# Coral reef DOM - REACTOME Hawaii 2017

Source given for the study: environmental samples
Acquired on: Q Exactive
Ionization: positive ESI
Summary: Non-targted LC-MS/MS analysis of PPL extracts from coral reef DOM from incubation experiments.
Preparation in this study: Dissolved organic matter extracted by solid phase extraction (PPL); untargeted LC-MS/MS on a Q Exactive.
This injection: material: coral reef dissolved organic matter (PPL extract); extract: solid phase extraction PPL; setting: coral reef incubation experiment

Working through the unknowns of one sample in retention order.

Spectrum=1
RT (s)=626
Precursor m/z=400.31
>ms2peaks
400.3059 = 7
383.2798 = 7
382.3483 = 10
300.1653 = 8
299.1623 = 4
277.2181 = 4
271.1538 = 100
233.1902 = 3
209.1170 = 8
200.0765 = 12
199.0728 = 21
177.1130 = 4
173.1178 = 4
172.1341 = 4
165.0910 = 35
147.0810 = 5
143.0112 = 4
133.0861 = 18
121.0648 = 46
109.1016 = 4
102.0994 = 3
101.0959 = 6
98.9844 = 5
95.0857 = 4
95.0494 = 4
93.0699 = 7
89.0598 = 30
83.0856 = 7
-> Low-mass fragments fit 165.0910 C10H13O2+, 133.0861 C6H13O3+, 121.0648 C8H9O+, 101.0959 C6H13O+, 93.0699 C7H9+, 89.0598 C4H9O2+, 83.0856 C6H11+.

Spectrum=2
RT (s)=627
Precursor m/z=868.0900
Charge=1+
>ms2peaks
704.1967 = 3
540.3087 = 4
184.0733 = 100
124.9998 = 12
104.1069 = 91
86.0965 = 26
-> Low-mass fragments fit 104.1069 C5H14NO+, 86.0965 C5H12N+.

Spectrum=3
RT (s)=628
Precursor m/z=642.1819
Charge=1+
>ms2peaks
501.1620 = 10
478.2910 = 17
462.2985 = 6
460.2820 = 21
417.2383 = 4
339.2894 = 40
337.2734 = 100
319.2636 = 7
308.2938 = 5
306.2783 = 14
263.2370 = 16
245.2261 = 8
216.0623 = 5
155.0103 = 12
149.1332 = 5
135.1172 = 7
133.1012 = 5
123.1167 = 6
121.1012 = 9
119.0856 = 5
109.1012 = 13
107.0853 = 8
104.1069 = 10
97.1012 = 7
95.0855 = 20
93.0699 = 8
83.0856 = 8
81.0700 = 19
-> Low-mass fragments fit 135.1172 C10H15+, 133.1012 C10H13+, 123.1167 C9H15+, 121.1012 C9H13+, 109.1012 C8H13+, 107.0853 C8H11+, 104.1069 C5H14NO+, 97.1012 C7H13+, 95.0855 C7H11+, 93.0699 C7H9+, 83.0856 C6H11+, 81.0700 C6H9+.

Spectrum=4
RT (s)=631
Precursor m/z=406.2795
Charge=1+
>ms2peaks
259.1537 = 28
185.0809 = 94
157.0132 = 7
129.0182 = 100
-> Low-mass fragments fit 157.0132 C6H5O5+, 129.0182 C5H5O4+.

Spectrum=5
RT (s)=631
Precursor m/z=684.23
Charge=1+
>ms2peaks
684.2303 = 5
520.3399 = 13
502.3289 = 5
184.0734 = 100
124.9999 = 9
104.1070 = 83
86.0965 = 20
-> Low-mass fragments fit 104.1070 C5H14NO+, 86.0965 C5H12N+.

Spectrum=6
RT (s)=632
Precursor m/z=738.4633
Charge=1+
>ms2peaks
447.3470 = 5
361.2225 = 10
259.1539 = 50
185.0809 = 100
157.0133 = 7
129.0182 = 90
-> Low-mass fragments fit 157.0133 C6H5O5+, 129.0182 C5H5O4+.

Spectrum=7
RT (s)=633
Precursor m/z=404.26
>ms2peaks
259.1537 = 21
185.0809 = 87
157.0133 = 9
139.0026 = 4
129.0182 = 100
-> Low-mass fragments fit 157.0133 C6H5O5+, 129.0182 C5H5O4+.

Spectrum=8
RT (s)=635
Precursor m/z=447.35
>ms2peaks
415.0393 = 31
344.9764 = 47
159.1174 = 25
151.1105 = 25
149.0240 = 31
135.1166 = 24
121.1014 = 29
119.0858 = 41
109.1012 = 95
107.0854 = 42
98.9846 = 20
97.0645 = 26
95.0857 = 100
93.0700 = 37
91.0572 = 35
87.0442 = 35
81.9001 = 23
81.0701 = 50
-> Low-mass fragments fit 135.1166 C10H15+, 121.1014 C9H13+, 119.0858 C9H11+, 109.1012 C8H13+, 107.0854 C8H11+, 97.0645 C6H9O+, 95.0857 C7H11+, 93.0700 C7H9+, 87.0442 C4H7O2+, 81.0701 C6H9+.

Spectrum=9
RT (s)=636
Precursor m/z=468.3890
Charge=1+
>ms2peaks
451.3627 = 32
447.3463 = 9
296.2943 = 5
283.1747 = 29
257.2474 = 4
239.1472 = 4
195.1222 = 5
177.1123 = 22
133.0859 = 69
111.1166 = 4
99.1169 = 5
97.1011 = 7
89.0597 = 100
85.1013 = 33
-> Low-mass fragments fit 133.0859 C6H13O3+, 99.1169 C7H15+, 97.1011 C7H13+, 89.0597 C4H9O2+, 85.1013 C6H13+.

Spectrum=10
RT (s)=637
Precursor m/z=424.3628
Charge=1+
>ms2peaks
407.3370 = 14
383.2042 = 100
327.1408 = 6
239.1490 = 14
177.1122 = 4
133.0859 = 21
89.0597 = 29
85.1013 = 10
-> Low-mass fragments fit 133.0859 C6H13O3+, 89.0597 C4H9O2+, 85.1013 C6H13+.

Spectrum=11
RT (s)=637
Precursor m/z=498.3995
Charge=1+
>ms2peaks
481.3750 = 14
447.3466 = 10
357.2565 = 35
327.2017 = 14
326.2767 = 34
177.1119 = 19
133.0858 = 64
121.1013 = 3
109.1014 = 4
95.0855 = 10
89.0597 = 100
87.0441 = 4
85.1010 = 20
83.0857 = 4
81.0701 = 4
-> Low-mass fragments fit 133.0858 C6H13O3+, 95.0855 C7H11+, 89.0597 C4H9O2+, 85.1010 C6H13+.

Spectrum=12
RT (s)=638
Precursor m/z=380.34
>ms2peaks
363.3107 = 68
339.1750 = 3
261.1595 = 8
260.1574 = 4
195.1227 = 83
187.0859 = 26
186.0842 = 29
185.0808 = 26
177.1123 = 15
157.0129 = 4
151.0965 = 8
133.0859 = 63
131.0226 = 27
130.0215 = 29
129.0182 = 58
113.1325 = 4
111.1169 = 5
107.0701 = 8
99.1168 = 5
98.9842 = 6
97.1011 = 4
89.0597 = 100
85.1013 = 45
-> Low-mass fragments fit 151.0965 C6H15O4+, 133.0859 C6H13O3+, 129.0182 C5H5O4+, 107.0701 C4H11O3+, 99.1168 C7H15+, 89.0597 C4H9O2+, 85.1013 C6H13+.

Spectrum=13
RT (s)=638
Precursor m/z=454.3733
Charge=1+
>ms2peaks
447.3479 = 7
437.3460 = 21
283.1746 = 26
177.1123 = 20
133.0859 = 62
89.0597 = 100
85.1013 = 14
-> Low-mass fragments fit 133.0859 C6H13O3+, 89.0597 C4H9O2+, 85.1013 C6H13+.

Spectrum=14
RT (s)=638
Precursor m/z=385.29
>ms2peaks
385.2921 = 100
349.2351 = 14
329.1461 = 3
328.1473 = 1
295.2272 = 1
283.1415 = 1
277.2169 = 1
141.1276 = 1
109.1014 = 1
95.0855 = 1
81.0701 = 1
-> Low-mass fragments fit 141.1276 C9H17O+, 109.1014 C8H13+, 95.0855 C7H11+, 81.0701 C6H9+.

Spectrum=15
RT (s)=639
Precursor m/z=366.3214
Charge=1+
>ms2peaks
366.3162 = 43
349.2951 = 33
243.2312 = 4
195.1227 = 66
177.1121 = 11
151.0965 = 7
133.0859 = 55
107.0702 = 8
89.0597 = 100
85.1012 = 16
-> Low-mass fragments fit 151.0965 C6H15O4+, 133.0859 C6H13O3+, 107.0702 C4H11O3+, 89.0597 C4H9O2+, 85.1012 C6H13+.

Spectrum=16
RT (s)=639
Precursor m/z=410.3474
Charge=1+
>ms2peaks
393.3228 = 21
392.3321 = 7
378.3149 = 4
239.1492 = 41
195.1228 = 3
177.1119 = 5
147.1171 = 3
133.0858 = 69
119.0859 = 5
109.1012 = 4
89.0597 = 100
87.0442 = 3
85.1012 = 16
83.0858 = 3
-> Low-mass fragments fit 133.0858 C6H13O3+, 89.0597 C4H9O2+, 85.1012 C6H13+.

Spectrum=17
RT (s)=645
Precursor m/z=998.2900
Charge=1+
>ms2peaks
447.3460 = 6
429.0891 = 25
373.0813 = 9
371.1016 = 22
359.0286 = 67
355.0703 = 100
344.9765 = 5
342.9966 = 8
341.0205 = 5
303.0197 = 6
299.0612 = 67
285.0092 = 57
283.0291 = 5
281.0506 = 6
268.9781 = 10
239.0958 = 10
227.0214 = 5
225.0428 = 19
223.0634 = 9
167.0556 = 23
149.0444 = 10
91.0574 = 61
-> Likely siloxane background ion. (p = 0.95)

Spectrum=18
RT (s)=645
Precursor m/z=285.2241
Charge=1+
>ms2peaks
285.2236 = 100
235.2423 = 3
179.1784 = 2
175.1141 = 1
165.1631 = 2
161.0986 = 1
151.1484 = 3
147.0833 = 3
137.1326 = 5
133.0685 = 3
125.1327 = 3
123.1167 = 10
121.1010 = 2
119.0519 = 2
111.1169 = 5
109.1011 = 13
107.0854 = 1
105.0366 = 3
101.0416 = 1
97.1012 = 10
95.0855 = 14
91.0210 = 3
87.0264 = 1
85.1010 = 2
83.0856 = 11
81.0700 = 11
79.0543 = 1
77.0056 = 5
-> Low-mass fragments fit 151.1484 C11H19+, 137.1326 C10H17+, 125.1327 C9H17+, 123.1167 C9H15+, 111.1169 C8H15+, 109.1011 C8H13+, 97.1012 C7H13+, 95.0855 C7H11+, 85.1010 C6H13+, 83.0856 C6H11+, 81.0700 C6H9+.

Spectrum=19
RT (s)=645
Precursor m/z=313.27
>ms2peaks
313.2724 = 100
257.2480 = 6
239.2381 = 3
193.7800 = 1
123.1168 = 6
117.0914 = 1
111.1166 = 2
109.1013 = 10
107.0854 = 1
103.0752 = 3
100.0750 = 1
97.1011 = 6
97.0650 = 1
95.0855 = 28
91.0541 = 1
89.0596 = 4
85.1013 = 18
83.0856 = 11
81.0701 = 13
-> Low-mass fragments fit 111.1166 C8H15+, 109.1013 C8H13+, 103.0752 C5H11O2+, 97.1011 C7H13+, 95.0855 C7H11+, 89.0596 C4H9O2+, 85.1013 C6H13+, 83.0856 C6H11+, 81.0701 C6H9+.
